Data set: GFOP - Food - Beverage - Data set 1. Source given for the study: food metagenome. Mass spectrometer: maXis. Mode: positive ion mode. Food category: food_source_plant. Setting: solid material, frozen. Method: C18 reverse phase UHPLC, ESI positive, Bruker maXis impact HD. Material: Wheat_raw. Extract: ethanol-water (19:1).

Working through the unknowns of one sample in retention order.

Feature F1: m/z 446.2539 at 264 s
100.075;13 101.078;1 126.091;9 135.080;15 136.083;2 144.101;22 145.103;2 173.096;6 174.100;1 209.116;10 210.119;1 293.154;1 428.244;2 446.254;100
Likely formula C25H35NO6 ([M+H]+, ion C25H36NO6+). Confidence 0.87.
Candidates for C25H35NO6 [M+H]+, with the chance of each: CC(C)(c1ccc(OCC(O)CO)cc1)c1ccc(OCC(O)CN2CCOCC2)cc1 (in silico) 20%; not listed 80%
Peak formulas, by exact mass: 446.254 precursor; 428.244 C25H34NO5+ loss of H2O; 209.116 C12H17O3+; 173.096 C12H13O+; 144.101 C7H14NO2+; 135.080 C9H11O+; 126.091 C7H12NO+; 100.075 C5H10NO+

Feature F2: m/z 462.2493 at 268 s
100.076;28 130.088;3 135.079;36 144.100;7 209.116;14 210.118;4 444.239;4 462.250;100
Precursor loses H2O to 444.239. Low-mass fragments fit 100.076 C5H10NO+.

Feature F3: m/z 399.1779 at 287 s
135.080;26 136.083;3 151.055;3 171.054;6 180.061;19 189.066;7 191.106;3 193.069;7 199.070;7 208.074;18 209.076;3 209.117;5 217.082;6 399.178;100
Likely Bisphenol A bis(2,3-dihydroxypropyl) ether, CC(C)(c1ccc(OCC(O)CO)cc1)c1ccc(OCC(O)CO)cc1 (C21H28O6, [M+Na]+).

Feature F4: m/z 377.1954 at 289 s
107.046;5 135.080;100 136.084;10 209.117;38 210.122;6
Likely Bisphenol A bis(2,3-dihydroxypropyl) ether, CC(C)(c1ccc(OCC(O)CO)cc1)c1ccc(OCC(O)CO)cc1 (C21H28O6, [M+H]+). Confidence 0.85.
Candidates for C21H28O6 [M+H]+, with the chance of each: Bisphenol A bis(2,3-dihydroxypropyl) ether, CC(C)(c1ccc(OCC(O)CO)cc1)c1ccc(OCC(O)CO)cc1 85%; not listed 15%
Peak formulas, by exact mass: 209.117 C12H17O3+ (*C(C)(C)c1ccc(OCC(O)CO)cc1); 135.080 C9H11O+

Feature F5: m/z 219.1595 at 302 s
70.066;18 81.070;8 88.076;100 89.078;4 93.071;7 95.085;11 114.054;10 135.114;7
Unknown.

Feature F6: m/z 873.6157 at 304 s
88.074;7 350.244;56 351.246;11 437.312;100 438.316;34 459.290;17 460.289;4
Likely formula C23H40N4O4 ([2M+H]+, ion C46H81N8O8+). This ion alone may not settle the call. Confidence 0.74.

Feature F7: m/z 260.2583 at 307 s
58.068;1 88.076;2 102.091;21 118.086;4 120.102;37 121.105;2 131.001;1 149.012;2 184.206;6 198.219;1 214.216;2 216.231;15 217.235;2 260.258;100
Tentatively decyl-bis(2-hydroxyethyl)-methylazanium, CCCCCCCCCC[N+](C)(CCO)CCO or a related isomer (C15H34NO2, [M]+). Confidence 0.67.
Candidates for C15H34NO2 [M]+, with the chance of each: decyl-bis(2-hydroxyethyl)-methylazanium, CCCCCCCCCC[N+](C)(CCO)CCO 67%; not listed 33%
Peak formulas, by exact mass: 260.258 precursor; 216.231 C13H30NO+ loss of C2H4O; 214.216 C13H28NO+ loss of C2H6O; 184.206 C12H26N+ loss of C3H8O2; 120.102 C5H14NO2+ loss of C10H20; 118.086 C5H12NO2+ loss of C10H22; 102.091 C5H12NO+ loss of C10H22O; 88.076 C4H10NO+ loss of C11H24O

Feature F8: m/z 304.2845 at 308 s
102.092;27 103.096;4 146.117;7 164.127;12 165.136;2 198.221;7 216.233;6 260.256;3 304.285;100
Likely formula C17H38NO3 ([M]+, ion C17H38NO3+). Class: Organonitrogen compounds. Confidence 0.84.
Candidates for C17H38NO3 [M]+, with the chance of each: CCCCCCCCCC[N+](C)(CCO)CCOCCO (in silico) 15%; not listed 85%
Peak formulas, by exact mass: 304.285 precursor; 216.233 C13H30NO+ loss of C4H8O2; 198.221 C13H28N+ loss of C4H10O3; 164.127 C7H18NO3+ loss of C10H20; 146.117 C7H16NO2+ loss of C10H22O; 102.092 C5H12NO+

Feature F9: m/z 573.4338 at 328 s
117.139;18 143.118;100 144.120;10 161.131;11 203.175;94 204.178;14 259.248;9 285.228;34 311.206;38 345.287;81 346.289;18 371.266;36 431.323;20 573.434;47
Low-mass fragments fit 117.139 C6H17N2+.

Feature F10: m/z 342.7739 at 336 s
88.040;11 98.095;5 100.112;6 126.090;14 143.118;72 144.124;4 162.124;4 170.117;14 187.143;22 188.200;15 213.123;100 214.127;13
Low-mass fragments fit 100.112 C6H14N+, 98.095 C6H12N+, 88.040 C3H6NO2+.

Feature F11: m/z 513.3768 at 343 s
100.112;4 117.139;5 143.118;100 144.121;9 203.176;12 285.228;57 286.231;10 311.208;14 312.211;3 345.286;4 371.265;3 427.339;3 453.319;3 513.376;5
Ion formula probably C25H49N6O5+. This ion alone may not settle the call. Confidence 0.73.
Peak formulas, by exact mass: 513.376 precursor; 345.286 C17H37N4O3+ loss of C8H12N2O2; 311.208 C15H27N4O3+; 285.228 C14H29N4O2+; 203.176 C10H23N2O2+; 143.118 C7H15N2O+; 117.139 C6H17N2+

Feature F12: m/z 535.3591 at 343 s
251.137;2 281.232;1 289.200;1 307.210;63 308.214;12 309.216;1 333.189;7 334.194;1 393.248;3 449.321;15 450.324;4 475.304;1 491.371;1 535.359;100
Likely formula C25H48N6O5 ([M+Na]+, ion C25H48N6NaO5+). Confidence 0.74.
Candidates for C25H48N6O5 [M+Na]+, with the chance of each: CC(C)OC(=O)NCCCCCCNC(=O)NCCCCCCNC(=O)NCCCCCCN=C=O (in silico) 14%; not listed 86%

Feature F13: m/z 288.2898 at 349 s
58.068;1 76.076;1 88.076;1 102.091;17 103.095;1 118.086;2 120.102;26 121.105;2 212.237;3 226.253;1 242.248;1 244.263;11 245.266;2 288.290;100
Tentatively dodecyl-bis(2-hydroxyethyl)-methylazanium, CCCCCCCCCCCC[N+](C)(CCO)CCO or a related isomer (C17H38NO2, [M]+). Confidence 0.55.
Candidates for C17H38NO2 [M]+, with the chance of each: dodecyl-bis(2-hydroxyethyl)-methylazanium, CCCCCCCCCCCC[N+](C)(CCO)CCO 55%; not listed 45%
Peak formulas, by exact mass: 288.290 precursor; 244.263 C15H34NO+ loss of C2H4O; 242.248 C15H32NO+ loss of C2H6O; 212.237 C14H30N+ loss of C3H8O2; 120.102 C5H14NO2+ loss of C12H24; 118.086 C5H12NO2+ loss of C12H26; 102.091 C5H12NO+ loss of C12H26O; 88.076 C4H10NO+

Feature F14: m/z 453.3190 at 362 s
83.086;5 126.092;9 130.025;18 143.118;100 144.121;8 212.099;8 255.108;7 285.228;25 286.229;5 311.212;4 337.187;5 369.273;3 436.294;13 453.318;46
Low-mass fragments fit 126.092 C7H12NO+, 83.086 C6H11+. Candidate ion formulas, none certain: C25H42N4NaO2+ (score 0.14, explains 81%).

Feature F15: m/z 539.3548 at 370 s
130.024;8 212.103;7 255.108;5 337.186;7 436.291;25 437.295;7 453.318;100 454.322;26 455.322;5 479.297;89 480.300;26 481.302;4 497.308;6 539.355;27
Ion formula probably C26H47N6O6+. Confidence 0.50.
Peak formulas, by exact mass: 539.355 precursor; 497.308 C23H41N6O6+ loss of C3H6; 479.297 C23H39N6O5+ loss of C3H8O; 453.318 C22H41N6O4+ loss of C4H6O2; 436.291 C22H38N5O4+ loss of C4H9NO2; 337.186 C16H25N4O4+; 255.108 C10H15N4O4+; 212.103 C9H14N3O3+; 130.024 C3H4N3O3+

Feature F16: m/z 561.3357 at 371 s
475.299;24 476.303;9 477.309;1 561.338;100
Ion formula probably C39H45O3+. Confidence 0.53.
Candidates for C39H44O3 [M+H]+, with the chance of each: C=C(C)C(=O)OCCc1cc(CCCCC)ccc1-c1ccc(-c2ccc(-c3ccc(CCO)cc3)c(CC)c2)cc1 33%; not listed 67%
Peak formulas, by exact mass: 561.338 precursor; 475.299 C35H39O+ loss of C4H6O2

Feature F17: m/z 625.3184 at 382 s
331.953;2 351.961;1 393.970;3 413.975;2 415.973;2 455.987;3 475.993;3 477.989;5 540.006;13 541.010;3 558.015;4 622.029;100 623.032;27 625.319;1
Ion formula C30H50NaO12+; adduct and structure open. This ion alone may not settle the call. Much of the strong signal is not assigned to this ion.

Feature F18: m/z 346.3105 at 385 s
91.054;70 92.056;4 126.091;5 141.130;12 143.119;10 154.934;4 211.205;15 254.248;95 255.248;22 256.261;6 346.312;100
Likely formula C23H40NO ([M]+, ion C23H40NO+). Confidence 0.87.
Candidates for C23H40NO [M]+, with the chance of each: CC(=O)CCCCCCCCCCCC[N+](C)(C)Cc1ccccc1 6%; CCCCCCCCCCCC(=O)CC[N+](C)(C)Cc1ccccc1 (in silico) 4%; CCCCCCCCC(=O)CCCCC[N+](C)(C)Cc1ccccc1 (in silico) 3%; not listed 87%
Peak formulas, by exact mass: 346.312 precursor; 254.248 C16H32NO+ loss of C7H8; 211.205 C14H27O+ loss of C9H13N; 126.091 C7H12NO+; 91.054 C7H7+

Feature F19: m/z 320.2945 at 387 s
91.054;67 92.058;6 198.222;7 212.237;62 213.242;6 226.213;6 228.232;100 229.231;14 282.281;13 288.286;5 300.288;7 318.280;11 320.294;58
Likely formula C21H38NO ([M]+, ion C21H38NO+). Class: Benzene and substituted derivatives. Confidence 0.89.
Candidates for C21H38NO [M]+, with the chance of each: benzyl-(12-hydroxydodecyl)-dimethylazanium, C[N+](C)(CCCCCCCCCCCCO)Cc1ccccc1 48%; benzyl-(2-hydroxydodecyl)-dimethylazanium, CCCCCCCCCCC(O)C[N+](C)(C)Cc1ccccc1 12%; benzyl-(11-hydroxydodecyl)-dimethylazanium, CC(O)CCCCCCCCCC[N+](C)(C)Cc1ccccc1 10%; not listed 30%
Peak formulas, by exact mass: 320.294 precursor; 228.232 C14H30NO+ loss of C7H8; 212.237 C14H30N+ loss of C7H8O; 198.222 C13H28N+ loss of C8H10O; 91.054 C7H7+

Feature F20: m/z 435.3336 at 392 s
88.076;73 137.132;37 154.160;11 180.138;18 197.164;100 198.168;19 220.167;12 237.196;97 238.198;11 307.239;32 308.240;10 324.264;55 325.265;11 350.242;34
Likely formula C24H42N4O3 ([M+H]+, ion C24H43N4O3+). Confidence 0.87.
Peak formulas, by exact mass: 350.242 C19H32N3O3+ loss of C5H11N; 324.264 C18H34N3O2+ loss of C6H9NO; 307.239 C18H31N2O2+ loss of C6H12N2O; 237.196 C14H25N2O+ loss of C10H18N2O2; 220.167 C12H20N4+•; 197.164 C11H21N2O+; 180.138 C11H18NO+; 154.160 C10H20N+; 137.132 C10H17+; 88.076 C4H10NO+

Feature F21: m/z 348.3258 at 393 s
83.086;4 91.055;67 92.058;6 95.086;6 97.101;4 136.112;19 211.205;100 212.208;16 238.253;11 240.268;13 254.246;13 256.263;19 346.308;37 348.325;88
Likely formula C23H42NO ([M]+, ion C23H42NO+). Confidence 0.85.
Candidates for C23H42NO [M]+, with the chance of each: CCCCCCCCCCCCC(O)C[N+](C)(C)Cc1ccccc1 (in silico) 14%; CCCCCCCCCCCC(O)CC[N+](C)(C)Cc1ccccc1 (in silico) 4%; not listed 82%
Peak formulas, by exact mass: 348.325 precursor; 256.263 C16H34NO+ loss of C7H8; 254.246 C16H32NO+ loss of C7H10; 240.268 C16H34N+ loss of C7H8O; 238.253 C16H32N+ loss of C7H10O; 211.205 C14H27O+ loss of C9H15N; 136.112 C9H14N+; 97.101 C7H13+; 95.086 C7H11+; 91.055 C7H7+; 83.086 C6H11+

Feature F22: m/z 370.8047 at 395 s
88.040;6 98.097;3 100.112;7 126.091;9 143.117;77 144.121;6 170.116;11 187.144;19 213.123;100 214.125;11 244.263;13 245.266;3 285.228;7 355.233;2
Low-mass fragments fit 100.112 C6H14N+, 88.040 C3H6NO2+.

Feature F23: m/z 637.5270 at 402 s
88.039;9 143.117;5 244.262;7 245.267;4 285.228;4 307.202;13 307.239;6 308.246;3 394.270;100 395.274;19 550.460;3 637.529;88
Low-mass fragments fit 88.039 C3H6NO2+. Candidate ion formulas, none certain: C34H74N2O6P+ (score 0.11, explains 82%).

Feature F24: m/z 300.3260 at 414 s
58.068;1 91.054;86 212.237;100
Likely formula C19H41NO ([M+H]+, ion C19H42NO+). Confidence 0.76.
Peak formulas, by exact mass: 212.237 C14H30N+ loss of C5H12O

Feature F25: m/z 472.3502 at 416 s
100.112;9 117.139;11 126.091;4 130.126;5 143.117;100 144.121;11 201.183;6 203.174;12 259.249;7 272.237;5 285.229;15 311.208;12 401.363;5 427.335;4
Low-mass fragments fit 117.139 C6H17N2+, 100.112 C6H14N+.

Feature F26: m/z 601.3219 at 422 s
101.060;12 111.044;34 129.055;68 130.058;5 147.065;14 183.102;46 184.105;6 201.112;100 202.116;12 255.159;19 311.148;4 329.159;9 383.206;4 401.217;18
Likely (AA-BD)3 cyclic, O=C1CCCCC(=O)OCCCCOC(=O)CCCCC(=O)OCCCCOC(=O)CCCCC(=O)OCCCCO1 (C30H48O12, [M+H]+). Class: Carboxylic acids and derivatives. Confidence 0.80.
Candidates for C30H48O12 [M+H]+, with the chance of each: (AA-BD)3 cyclic, O=C1CCCCC(=O)OCCCCOC(=O)CCCCC(=O)OCCCCOC(=O)CCCCC(=O)OCCCCO1 80%; not listed 20%
Peak formulas, by exact mass: 401.217 C20H33O8+; 329.159 C16H25O7+; 311.148 C16H23O6+; 255.159 C14H23O4+; 201.112 C10H17O4+; 183.102 C10H15O3+; 147.065 C6H11O4+; 129.055 C6H9O3+; 111.044 C6H7O2+; 101.060 C5H9O2+

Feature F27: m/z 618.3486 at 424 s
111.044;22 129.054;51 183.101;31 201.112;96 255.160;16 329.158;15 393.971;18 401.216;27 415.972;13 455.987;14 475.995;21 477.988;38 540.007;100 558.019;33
Ion formula probably C30H52NO12+. Confidence 0.80.
Candidates for C30H48O12 [M+NH4]+, with the chance of each: (AA-BD)3 cyclic, O=C1CCCCC(=O)OCCCCOC(=O)CCCCC(=O)OCCCCOC(=O)CCCCC(=O)OCCCCO1 24%; not listed 76%
Peak formulas, by exact mass: 401.216 C20H33O8+; 329.158 C16H25O7+; 255.160 C14H23O4+; 201.112 C10H17O4+; 183.101 C10H15O3+; 129.054 C6H9O3+; 111.044 C6H7O2+

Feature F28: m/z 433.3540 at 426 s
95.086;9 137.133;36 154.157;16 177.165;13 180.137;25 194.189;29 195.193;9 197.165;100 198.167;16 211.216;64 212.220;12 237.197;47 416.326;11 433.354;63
Likely formula C25H44N4O2 ([M+H]+, ion C25H45N4O2+). Confidence 0.73.
Peak formulas, by exact mass: 433.354 precursor; 416.326 C25H42N3O2+ loss of NH3; 237.197 C14H25N2O+ loss of C11H20N2O; 211.216 C13H27N2+; 197.165 C11H21N2O+; 194.189 C13H24N+; 137.133 C10H17+; 95.086 C7H11+

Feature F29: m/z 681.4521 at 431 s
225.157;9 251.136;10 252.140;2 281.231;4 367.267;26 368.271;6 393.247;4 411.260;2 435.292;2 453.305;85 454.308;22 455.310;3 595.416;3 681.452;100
Ion formula probably C32H62N6NaO8+. Confidence 0.58.
Peak formulas, by exact mass: 681.452 precursor; 225.157 C10H22N2NaO2+
